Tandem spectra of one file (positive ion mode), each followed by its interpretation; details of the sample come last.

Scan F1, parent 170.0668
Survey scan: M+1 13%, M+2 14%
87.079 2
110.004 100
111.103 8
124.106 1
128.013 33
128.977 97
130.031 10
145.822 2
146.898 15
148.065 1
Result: Likely magnesium adduct ion: MgC7H11N2Na+. This scan alone may not settle the call. Elutes at 5.0 min. Energy setting: 35.

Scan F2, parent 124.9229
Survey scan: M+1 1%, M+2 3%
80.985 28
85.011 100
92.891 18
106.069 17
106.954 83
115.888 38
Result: Reads as inorganic or metal-containing ion. Elutes at 5.5 min. Energy setting: 35.

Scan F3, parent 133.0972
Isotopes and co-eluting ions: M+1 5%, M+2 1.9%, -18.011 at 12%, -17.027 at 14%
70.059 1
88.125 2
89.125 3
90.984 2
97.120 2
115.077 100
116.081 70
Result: Tentative composition C5H13N2O2+. Some main peaks are unassigned, so the spectrum may be mixed. Elutes at 5.3 min. Energy setting: 35.

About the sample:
Listed for the study as a whole: Jatropha curcas, blank sample
Instrument: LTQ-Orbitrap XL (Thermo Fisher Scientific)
Sample metadata: dev stage: stage 1 (female flower-buds); organism: Jatropha curcas; isolate: KDRI2022_SE15_JC0001; tissue: fruit
Study: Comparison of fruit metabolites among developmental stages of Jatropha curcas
